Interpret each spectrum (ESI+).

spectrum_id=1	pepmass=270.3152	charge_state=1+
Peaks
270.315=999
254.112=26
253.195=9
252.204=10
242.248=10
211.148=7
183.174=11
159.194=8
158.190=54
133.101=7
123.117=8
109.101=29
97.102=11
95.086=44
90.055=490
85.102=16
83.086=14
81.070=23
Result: Ion formula C18H40N+; adduct and structure open. Elutes at 310 s.

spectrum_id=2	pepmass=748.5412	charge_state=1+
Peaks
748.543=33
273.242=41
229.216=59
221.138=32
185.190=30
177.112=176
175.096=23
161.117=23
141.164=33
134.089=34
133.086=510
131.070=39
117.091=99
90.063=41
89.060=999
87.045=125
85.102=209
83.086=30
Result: Tentatively CCCCCCCCCCOCCOCCOCCOCCOCCOCCOCCOCCOCCOCCOCCOCCOCCO or a related isomer (C36H74O14, [M+NH4]+). Likely class: Organooxygen compounds. (p = 0.58). Elutes at 312 s.
Ranked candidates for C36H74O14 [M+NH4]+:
- CCCCCCCCCCOCCOCCOCCOCCOCCOCCOCCOCCOCCOCCOCCOCCOCCO 58%
- none of these 42%
Assigned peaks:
- 85.102 C6H13+
- 87.045 C4H7O2+
- 89.060 C4H9O2+
- 117.091 C6H13O2+
- 133.086 C6H13O3+
- 177.112 C8H17O4+
- 229.216 C14H29O2+
- 273.242 C16H33O3+
- 748.543 C36H78NO14+ precursor

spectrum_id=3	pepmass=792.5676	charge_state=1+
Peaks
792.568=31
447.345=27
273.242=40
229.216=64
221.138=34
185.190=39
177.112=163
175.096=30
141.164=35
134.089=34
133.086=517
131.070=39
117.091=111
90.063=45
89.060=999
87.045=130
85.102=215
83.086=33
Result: Tentatively CCCCCCCCCCOCCOCCOCCOCCOCCOCCOCCOCCOCCOCCOCCOCCOCCOCCO or a related isomer (C38H78O15, [M+NH4]+). Likely class: Organooxygen compounds. (p = 0.69). Elutes at 312 s.
Ranked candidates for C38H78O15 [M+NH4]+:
- CCCCCCCCCCOCCOCCOCCOCCOCCOCCOCCOCCOCCOCCOCCOCCOCCOCCO 69%
- none of these 31%
Assigned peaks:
- 85.102 C6H13+
- 87.045 C4H7O2+
- 89.060 C4H9O2+
- 117.091 C6H13O2+
- 133.086 C6H13O3+
- 177.112 C8H17O4+
- 229.216 C14H29O2+
- 792.568 C38H82NO15+ precursor

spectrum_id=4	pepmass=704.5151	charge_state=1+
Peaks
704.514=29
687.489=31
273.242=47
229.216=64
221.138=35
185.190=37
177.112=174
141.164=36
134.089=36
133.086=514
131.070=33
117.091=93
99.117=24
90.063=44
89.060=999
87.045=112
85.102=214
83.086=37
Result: Tentatively CCCCCCCCCCOCCOCCOCCOCCOCCOCCOCCOCCOCCOCCOCCOCCO or a related isomer (C34H70O13, [M+NH4]+). (p = 0.54). Elutes at 312 s.
Ranked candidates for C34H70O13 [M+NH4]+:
- CCCCCCCCCCOCCOCCOCCOCCOCCOCCOCCOCCOCCOCCOCCOCCO 54%
- none of these 46%
Assigned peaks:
- 85.102 C6H13+
- 87.045 C4H7O2+
- 89.060 C4H9O2+
- 117.091 C6H13O2+
- 133.086 C6H13O3+
- 177.112 C8H17O4+
- 229.216 C14H29O2+
- 273.242 C16H33O3+
- 704.514 C34H74NO13+ precursor

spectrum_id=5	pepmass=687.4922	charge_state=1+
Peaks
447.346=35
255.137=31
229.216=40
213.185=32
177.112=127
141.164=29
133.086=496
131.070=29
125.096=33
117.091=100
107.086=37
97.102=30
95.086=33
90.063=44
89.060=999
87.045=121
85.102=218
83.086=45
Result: Tentatively CCCCCCCCCCOCCOCCOCCOCCOCCOCCOCCOCCOCCOCCOCCOCCO or a related isomer (C34H70O13, [M+H]+). (p = 0.68). Elutes at 313 s.
Ranked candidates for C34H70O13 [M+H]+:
- CCCCCCCCCCOCCOCCOCCOCCOCCOCCOCCOCCOCCOCCOCCOCCO 68%
- none of these 32%
Assigned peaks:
- 83.086 C6H11+
- 85.102 C6H13+
- 87.045 C4H7O2+
- 89.060 C4H9O2+
- 117.091 C6H13O2+
- 133.086 C6H13O3+
- 177.112 C8H17O4+
- 229.216 C14H29O2+

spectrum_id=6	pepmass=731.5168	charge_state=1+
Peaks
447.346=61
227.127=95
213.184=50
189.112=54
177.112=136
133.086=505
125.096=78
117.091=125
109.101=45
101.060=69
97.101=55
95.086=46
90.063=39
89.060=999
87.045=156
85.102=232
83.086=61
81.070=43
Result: Fragments with one fitting formula: 133.086 C6H13O3+, 125.096 C8H13O+, 117.091 C6H13O2+, 101.060 C5H9O2+, 97.101 C7H13+, 89.060 C4H9O2+, 87.045 C4H7O2+, 85.102 C6H13+, 83.086 C6H11+. Possible markers: 133.086 (polyethylene glycol unit), 89.060 (polyethylene glycol unit). Elutes at 313 s.

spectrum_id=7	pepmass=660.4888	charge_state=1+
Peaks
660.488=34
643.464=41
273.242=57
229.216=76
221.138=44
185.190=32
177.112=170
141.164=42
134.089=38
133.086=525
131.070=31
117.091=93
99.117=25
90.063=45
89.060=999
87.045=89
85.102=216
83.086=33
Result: Tentatively CCCCCCCCCCOCCOCCOCCOCCOCCOCCOCCOCCOCCOCCOCCO or a related isomer (C32H66O12, [M+NH4]+). Likely class: Organooxygen compounds. (p = 0.59). Elutes at 313 s.
Ranked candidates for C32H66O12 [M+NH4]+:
- CCCCCCCCCCOCCOCCOCCOCCOCCOCCOCCOCCOCCOCCOCCO 59%
- none of these 41%
Assigned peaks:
- 85.102 C6H13+
- 87.045 C4H7O2+
- 89.060 C4H9O2+
- 117.091 C6H13O2+
- 133.086 C6H13O3+
- 141.164 C10H21+
- 177.112 C8H17O4+
- 221.138 C10H21O5+
- 229.216 C14H29O2+
- 273.242 C16H33O3+
- 643.464 C32H67O12+ (loss of NH3)
- 660.488 C32H70NO12+ precursor

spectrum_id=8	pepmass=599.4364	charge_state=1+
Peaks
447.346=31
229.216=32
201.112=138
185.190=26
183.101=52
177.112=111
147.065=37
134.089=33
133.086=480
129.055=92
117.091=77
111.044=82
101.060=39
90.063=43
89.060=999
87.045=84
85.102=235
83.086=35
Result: Tentatively CCCCCCCCCCOCCOCCOCCOCCOCCOCCOCCOCCOCCOCCO or a related isomer (C30H62O11, [M+H]+). Likely class: Organooxygen compounds. (p = 0.56). Elutes at 313 s.
Ranked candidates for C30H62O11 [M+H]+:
- CCCCCCCCCCOCCOCCOCCOCCOCCOCCOCCOCCOCCOCCO 56%
- CCCCCCC(CCC)OCCOCCOCCOCCOCCOCCOCCOCCOCCOCCO 3%
- none of these 41%
Assigned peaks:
- 85.102 C6H13+
- 87.045 C4H7O2+
- 89.060 C4H9O2+
- 111.044 C6H7O2+
- 117.091 C6H13O2+
- 129.055 C6H9O3+
- 133.086 C6H13O3+
- 177.112 C8H17O4+
- 183.101 C10H15O3+
- 201.112 C10H17O4+

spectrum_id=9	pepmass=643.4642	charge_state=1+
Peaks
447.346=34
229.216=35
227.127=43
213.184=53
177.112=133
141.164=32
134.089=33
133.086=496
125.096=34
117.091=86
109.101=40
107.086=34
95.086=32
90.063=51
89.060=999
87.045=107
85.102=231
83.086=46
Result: C32H67O12+; most likely C32H66O12 as [M+H]+. No structure assigned. Likely class: Organooxygen compounds. This scan alone may not settle the call. (p = 0.83). Elutes at 314 s.
Ranked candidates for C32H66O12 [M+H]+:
- CCCCCCCCCCOCCOCCOCCOCCOCCOCCOCCOCCOCCOCCOCCO 36%
- CC(C)CCCCCCCOCCOCCOCCOCCOCCOCCOCCOCCOCCOCCOCCO 3%
- none of these 61%
Assigned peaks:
- 83.086 C6H11+
- 85.102 C6H13+
- 87.045 C4H7O2+
- 89.060 C4H9O2+
- 109.101 C8H13+
- 117.091 C6H13O2+
- 133.086 C6H13O3+
- 177.112 C8H17O4+
- 213.184 C13H25O2+
- 227.127 C12H19O4+

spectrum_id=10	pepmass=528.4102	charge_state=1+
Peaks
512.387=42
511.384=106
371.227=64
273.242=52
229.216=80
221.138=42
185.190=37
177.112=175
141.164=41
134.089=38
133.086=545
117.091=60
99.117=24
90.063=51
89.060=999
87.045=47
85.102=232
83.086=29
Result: Tentatively CCCCCCCCCCOCCOCCOCCOCCOCCOCCOCCOCCO or a related isomer (C26H54O9, [M+NH4]+). Likely class: Organooxygen compounds. (p = 0.57). Elutes at 314 s.
Ranked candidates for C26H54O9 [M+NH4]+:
- CCCCCCCCCCOCCOCCOCCOCCOCCOCCOCCOCCO 57%
- none of these 43%
Assigned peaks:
- 85.102 C6H13+
- 87.045 C4H7O2+
- 89.060 C4H9O2+
- 117.091 C6H13O2+
- 133.086 C6H13O3+
- 141.164 C10H21+
- 177.112 C8H17O4+
- 221.138 C10H21O5+
- 229.216 C14H29O2+
- 273.242 C16H33O3+
- 371.227 C16H35O9+
- 511.384 C26H55O9+ (loss of NH3)

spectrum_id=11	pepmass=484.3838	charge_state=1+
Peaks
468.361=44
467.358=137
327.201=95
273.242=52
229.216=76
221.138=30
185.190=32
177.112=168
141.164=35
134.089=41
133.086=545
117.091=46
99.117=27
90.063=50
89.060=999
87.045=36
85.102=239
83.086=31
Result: Tentatively CCCCCCCCCCOCCOCCOCCOCCOCCOCCOCCO or a related isomer (C24H50O8, [M+NH4]+). Likely class: Organooxygen compounds. (p = 0.51). Elutes at 314 s.
Ranked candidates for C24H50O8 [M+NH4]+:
- CCCCCCCCCCOCCOCCOCCOCCOCCOCCOCCO 51%
- none of these 49%
Assigned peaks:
- 85.102 C6H13+
- 89.060 C4H9O2+
- 117.091 C6H13O2+
- 133.086 C6H13O3+
- 177.112 C8H17O4+
- 229.216 C14H29O2+
- 327.201 C14H31O8+
- 467.358 C24H51O8+ (loss of NH3)

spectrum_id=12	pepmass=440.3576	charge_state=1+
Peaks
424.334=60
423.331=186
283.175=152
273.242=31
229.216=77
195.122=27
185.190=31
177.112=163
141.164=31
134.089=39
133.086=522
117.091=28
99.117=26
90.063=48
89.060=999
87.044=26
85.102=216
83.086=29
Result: Tentatively CCCCCCCCCCOCCOCCOCCOCCOCCOCCO or a related isomer (C22H46O7, [M+NH4]+). Likely class: Organooxygen compounds. (p = 0.51). Elutes at 315 s.
Ranked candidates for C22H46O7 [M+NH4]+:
- CCCCCCCCCCOCCOCCOCCOCCOCCOCCO 40%
- CC(C)CCCCCCCOCCOCCOCCOCCOCCOCCO 6%
- none of these 54%
Assigned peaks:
- 85.102 C6H13+
- 89.060 C4H9O2+
- 133.086 C6H13O3+
- 177.112 C8H17O4+
- 229.216 C14H29O2+
- 283.175 C12H27O7+
- 423.331 C22H47O7+ (loss of NH3)

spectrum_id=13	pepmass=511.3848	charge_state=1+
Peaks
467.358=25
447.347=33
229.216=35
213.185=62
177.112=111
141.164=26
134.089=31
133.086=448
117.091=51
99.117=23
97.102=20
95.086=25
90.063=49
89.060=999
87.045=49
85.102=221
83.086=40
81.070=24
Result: Best ion formula, uncertain: C26H55O9+. (p = 0.64). Elutes at 315 s.
Ranked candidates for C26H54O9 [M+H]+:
- CCCCCCCCCCOCCOCCOCCOCCOCCOCCOCCOCCO 32%
- CC(C)CCCCCCCOCCOCCOCCOCCOCCOCCOCCOCCO 3%
- none of these 65%
Assigned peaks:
- 85.102 C6H13+
- 87.045 C4H7O2+
- 89.060 C4H9O2+
- 117.091 C6H13O2+
- 133.086 C6H13O3+
- 177.112 C8H17O4+
- 213.185 C13H25O2+

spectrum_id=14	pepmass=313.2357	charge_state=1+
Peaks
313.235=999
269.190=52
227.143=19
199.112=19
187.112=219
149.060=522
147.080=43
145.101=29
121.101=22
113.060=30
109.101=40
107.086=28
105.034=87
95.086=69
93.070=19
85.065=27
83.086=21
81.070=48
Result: Fragments with one fitting formula: 113.060 C6H9O2+, 109.101 C8H13+, 107.086 C8H11+, 95.086 C7H11+, 85.065 C5H9O+, 81.070 C6H9+. Elutes at 315 s.

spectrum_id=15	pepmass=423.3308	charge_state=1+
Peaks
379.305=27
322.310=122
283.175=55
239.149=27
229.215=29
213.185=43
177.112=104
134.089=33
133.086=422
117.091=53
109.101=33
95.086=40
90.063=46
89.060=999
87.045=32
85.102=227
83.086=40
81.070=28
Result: Tentatively CCCCCCCCCCOCCOCCOCCOCCOCCOCCO or a related isomer (C22H46O7, [M+H]+). Likely class: Organooxygen compounds. (p = 0.52). Elutes at 316 s.
Ranked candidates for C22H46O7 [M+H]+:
- CCCCCCCCCCOCCOCCOCCOCCOCCOCCO 52%
- none of these 48%
Assigned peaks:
- 85.102 C6H13+
- 89.060 C4H9O2+
- 117.091 C6H13O2+
- 133.086 C6H13O3+
- 177.112 C8H17O4+
- 213.185 C13H25O2+
- 283.175 C12H27O7+

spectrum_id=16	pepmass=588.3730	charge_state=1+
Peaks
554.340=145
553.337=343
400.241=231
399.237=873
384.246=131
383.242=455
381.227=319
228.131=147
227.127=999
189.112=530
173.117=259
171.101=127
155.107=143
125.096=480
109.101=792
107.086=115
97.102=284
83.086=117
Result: Best ion formula, uncertain: C30H54NO10+. Elutes at 316 s.
Assigned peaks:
- 83.086 C6H11+
- 97.102 C7H13+
- 107.086 C8H11+
- 109.101 C8H13+
- 125.096 C8H13O+
- 155.107 C9H15O2+
- 171.101 C9H15O3+
- 173.117 C9H17O3+
- 189.112 C9H17O4+
- 227.127 C12H19O4+
- 381.227 C21H33O6+
- 383.242 C21H35O6+
- 399.237 C21H35O7+
- 553.337 C30H49O9+ (loss of H2O + NH3)

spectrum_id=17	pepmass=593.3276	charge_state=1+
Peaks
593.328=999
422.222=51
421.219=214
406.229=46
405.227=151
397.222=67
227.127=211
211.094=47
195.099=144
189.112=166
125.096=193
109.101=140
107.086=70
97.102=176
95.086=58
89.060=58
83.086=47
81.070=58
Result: Best ion formula, uncertain: C30H50NaO10+. Elutes at 316 s.
Assigned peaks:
- 81.070 C6H9+
- 83.086 C6H11+
- 89.060 C4H9O2+
- 95.086 C7H11+
- 97.102 C7H13+
- 107.086 C8H11+
- 109.101 C8H13+
- 125.096 C8H13O+
- 189.112 C9H17O4+
- 195.099 C9H16NaO3+
- 211.094 C9H16NaO4+
- 227.127 C12H19O4+
- 421.219 C21H34NaO7+
- 593.328 C30H50NaO10+ precursor

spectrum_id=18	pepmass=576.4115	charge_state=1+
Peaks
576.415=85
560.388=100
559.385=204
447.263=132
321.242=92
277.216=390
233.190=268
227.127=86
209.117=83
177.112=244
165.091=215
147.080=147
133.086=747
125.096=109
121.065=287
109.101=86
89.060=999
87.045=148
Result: Tentatively CCCCCCCCc1ccc(OCCOCCOCCOCCOCCOCCOCCOCCO)cc1 or a related isomer (C30H54O9, [M+NH4]+). (p = 0.52). Elutes at 318 s.
Ranked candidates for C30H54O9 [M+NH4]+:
- Anapoe-X-114, CC(C)(C)CC(C)(C)c1ccc(OCCOCCOCCOCCOCCOCCOCCOCCO)cc1 30%
- CCCCCCCCc1ccc(OCCOCCOCCOCCOCCOCCOCCOCCO)cc1 11%
- none of these 59%
Assigned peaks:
- 87.045 C4H7O2+
- 89.060 C4H9O2+
- 109.101 C8H13+
- 121.065 C8H9O+
- 125.096 C8H13O+
- 133.086 C6H13O3+
- 147.080 C10H11O+
- 165.091 C10H13O2+
- 177.112 C8H17O4+
- 209.117 C12H17O3+
- 227.127 C12H19O4+
- 233.190 C16H25O+
- 277.216 C18H29O2+
- 559.385 C30H55O9+ (loss of NH3)
- 576.415 C30H58NO9+ precursor

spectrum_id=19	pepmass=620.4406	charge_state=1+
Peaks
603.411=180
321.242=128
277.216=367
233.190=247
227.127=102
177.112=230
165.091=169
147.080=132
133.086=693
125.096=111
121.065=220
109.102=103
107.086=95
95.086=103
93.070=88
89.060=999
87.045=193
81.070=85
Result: [M+NH4]+ of C32H58O10; best candidate, uncertain: Igepal CA, CC(C)(C)CC(C)(C)c1ccc(OCCOCCOCCOCCOCCOCCOCCOCCOCCO)cc1. Likely class: Benzene and substituted derivatives. (p = 0.53). Elutes at 318 s.
Ranked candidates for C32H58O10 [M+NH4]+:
- Igepal CA, CC(C)(C)CC(C)(C)c1ccc(OCCOCCOCCOCCOCCOCCOCCOCCOCCO)cc1 53%
- CCCCCCCCc1ccc(OCCOCCOCCOCCOCCOCCOCCOCCOCCO)cc1 13%
- none of these 34%
Assigned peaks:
- 81.070 C6H9+
- 87.045 C4H7O2+
- 89.060 C4H9O2+
- 93.070 C7H9+
- 95.086 C7H11+
- 107.086 C8H11+
- 109.102 C8H13+
- 121.065 C8H9O+
- 125.096 C8H13O+
- 133.086 C6H13O3+
- 147.080 C10H11O+
- 165.091 C10H13O2+
- 177.112 C8H17O4+
- 227.127 C12H19O4+
- 233.190 C16H25O+
- 277.216 C18H29O2+
- 321.242 C20H33O3+
- 603.411 C32H59O10+ (loss of NH3)

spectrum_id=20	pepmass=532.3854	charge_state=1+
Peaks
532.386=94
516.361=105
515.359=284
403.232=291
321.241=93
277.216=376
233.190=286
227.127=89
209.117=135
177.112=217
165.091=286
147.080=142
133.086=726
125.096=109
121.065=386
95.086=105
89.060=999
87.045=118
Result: [M+NH4]+ of C28H50O8; best candidate, uncertain: CC(C)(C)CC(C)(C)c1ccc(OCCOCCOCCOCCOCCOCCOCCO)cc1. (p = 0.70). Elutes at 318 s.
Ranked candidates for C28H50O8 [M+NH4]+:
- CC(C)(C)CC(C)(C)c1ccc(OCCOCCOCCOCCOCCOCCOCCO)cc1 70%
- none of these 30%
Assigned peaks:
- 87.045 C4H7O2+
- 95.086 C7H11+
- 121.065 C8H9O+
- 125.096 C8H13O+
- 147.080 C10H11O+
- 165.091 C10H13O2+
- 209.117 C12H17O3+
- 227.127 C12H19O4+
- 233.190 C16H25O+
- 277.216 C18H29O2+
- 403.232 C20H35O8+
- 515.359 C28H51O8+ (loss of NH3)
- 532.386 C28H54NO8+ precursor

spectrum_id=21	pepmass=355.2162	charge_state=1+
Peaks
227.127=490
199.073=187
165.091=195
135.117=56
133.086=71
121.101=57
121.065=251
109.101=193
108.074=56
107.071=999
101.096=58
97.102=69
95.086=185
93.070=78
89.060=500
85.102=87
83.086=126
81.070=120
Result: Best ion formula, uncertain: C16H35O6S+. This scan alone may not settle the call. (p = 0.64). Elutes at 319 s.
Ranked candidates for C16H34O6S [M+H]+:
- 2-(2-dodecoxyethoxy)ethyl hydrogen sulfate, CCCCCCCCCCCCOCCOCCOS(=O)(=O)O 29%
- none of these 71%
Assigned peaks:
- 81.070 C6H9+
- 83.086 C6H11+
- 85.102 C6H13+
- 89.060 C4H9O2+
- 93.070 C7H9+
- 95.086 C7H11+
- 97.102 C7H13+
- 101.096 C6H13O+
- 107.071 C4H11O3+
- 109.101 C8H13+
- 121.065 C8H9O+
- 121.101 C9H13+
- 133.086 C6H13O3+
- 135.117 C10H15+
- 165.091 C10H13O2+

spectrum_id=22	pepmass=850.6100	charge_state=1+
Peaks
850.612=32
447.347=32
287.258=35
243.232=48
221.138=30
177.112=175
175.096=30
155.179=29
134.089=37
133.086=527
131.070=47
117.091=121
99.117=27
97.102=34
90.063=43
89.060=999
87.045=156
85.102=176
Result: Tentatively CCCCCCCCCCCOCCOCCOCCOCCOCCOCCOCCOCCOCCOCCOCCOCCOCCOCCOCCO or a related isomer (C41H84O16, [M+NH4]+). Likely class: Organooxygen compounds. (p = 0.52). Elutes at 319 s.
Ranked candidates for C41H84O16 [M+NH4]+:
- CCCCCCCCCCCOCCOCCOCCOCCOCCOCCOCCOCCOCCOCCOCCOCCOCCOCCOCCO 40%
- none of these 60%
Assigned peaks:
- 85.102 C6H13+
- 87.045 C4H7O2+
- 89.060 C4H9O2+
- 117.091 C6H13O2+
- 131.070 C6H11O3+
- 133.086 C6H13O3+
- 177.112 C8H17O4+
- 243.232 C15H31O2+
- 850.612 C41H88NO16+ precursor

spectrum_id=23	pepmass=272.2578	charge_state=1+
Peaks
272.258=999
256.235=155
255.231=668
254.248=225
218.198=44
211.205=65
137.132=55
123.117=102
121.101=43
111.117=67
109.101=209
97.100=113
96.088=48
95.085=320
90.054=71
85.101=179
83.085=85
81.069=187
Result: Tentatively Myristoyl Ethanolamide, CCCCCCCCCCCCCC(=O)NCCO or a related isomer (C16H33NO2, [M+H]+). Likely class: Organonitrogen compounds. (p = 0.61). Elutes at 319 s.
Ranked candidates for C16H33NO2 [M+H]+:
- Myristoyl Ethanolamide, CCCCCCCCCCCCCC(=O)NCCO 61%
- N-(3-hydroxypropyl)tridecanamide, CCCCCCCCCCCCC(=O)NCCCO 8%
- none of these 31%
Assigned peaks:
- 81.069 C6H9+
- 83.085 C6H11+
- 85.101 C6H13+
- 90.054 C3H8NO2+
- 95.085 C7H11+
- 97.100 C7H13+
- 109.101 C8H13+
- 111.117 C8H15+
- 121.101 C9H13+
- 123.117 C9H15+
- 137.132 C10H17+
- 211.205 C14H27O+ (loss of C2H7NO)
- 254.248 C16H32NO+ (loss of H2O)
- 255.231 C16H31O2+ (loss of NH3)
- 272.258 C16H34NO2+ precursor

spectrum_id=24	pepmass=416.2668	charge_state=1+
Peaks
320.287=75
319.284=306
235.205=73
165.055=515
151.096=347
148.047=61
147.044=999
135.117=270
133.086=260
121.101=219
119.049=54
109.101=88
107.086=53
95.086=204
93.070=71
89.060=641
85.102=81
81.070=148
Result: Tentatively 2-[2-(2-dodecoxyethoxy)ethoxy]ethyl hydrogen sulfate, CCCCCCCCCCCCOCCOCCOCCOS(=O)(=O)O or a related isomer (C18H38O7S, [M+NH4]+). Likely class: Organic sulfuric acids and derivatives. This scan alone may not settle the call. (p = 0.61). Elutes at 319 s.
Ranked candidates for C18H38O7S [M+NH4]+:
- 2-[2-(2-dodecoxyethoxy)ethoxy]ethyl hydrogen sulfate, CCCCCCCCCCCCOCCOCCOCCOS(=O)(=O)O 61%
- none of these 39%
Assigned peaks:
- 81.070 C6H9+
- 85.102 C6H13+
- 89.060 C4H9O2+
- 93.070 C7H9+
- 95.086 C7H11+
- 107.086 C8H11+
- 109.101 C8H13+
- 119.049 C8H7O+
- 121.101 C9H13+
- 133.086 C6H13O3+
- 135.117 C10H15+
- 147.044 C9H7O2+
- 151.096 C6H15O4+
- 165.055 C9H9O3+
- 235.205 C16H27O+
- 319.284 C18H39O4+ (loss of H3NO3S)

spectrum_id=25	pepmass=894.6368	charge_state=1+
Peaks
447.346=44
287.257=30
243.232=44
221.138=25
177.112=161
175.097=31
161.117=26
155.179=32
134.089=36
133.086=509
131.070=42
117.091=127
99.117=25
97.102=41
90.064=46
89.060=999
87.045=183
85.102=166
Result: Likely CCCCCCCCCCCOCCOCCOCCOCCOCCOCCOCCOCCOCCOCCOCCOCCOCCOCCOCCOCCO or a close isomer (C43H88O17, [M+NH4]+). Likely class: Organooxygen compounds. (p = 0.70). Elutes at 319 s.
Ranked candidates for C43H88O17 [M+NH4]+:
- CCCCCCCCCCCOCCOCCOCCOCCOCCOCCOCCOCCOCCOCCOCCOCCOCCOCCOCCOCCO 70%
- none of these 30%
Assigned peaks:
- 85.102 C6H13+
- 87.045 C4H7O2+
- 89.060 C4H9O2+
- 97.102 C7H13+
- 117.091 C6H13O2+
- 131.070 C6H11O3+
- 133.086 C6H13O3+
- 177.112 C8H17O4+
- 243.232 C15H31O2+
- 447.346 C28H47O4+

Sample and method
Listed for the study as a whole: Homo sapiens, environmental samples
Acquired on: Orbitrap (Q-Exactive)
Study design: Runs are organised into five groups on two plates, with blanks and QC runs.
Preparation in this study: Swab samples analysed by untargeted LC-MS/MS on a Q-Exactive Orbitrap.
Sample metadata: material: swab
MassIVE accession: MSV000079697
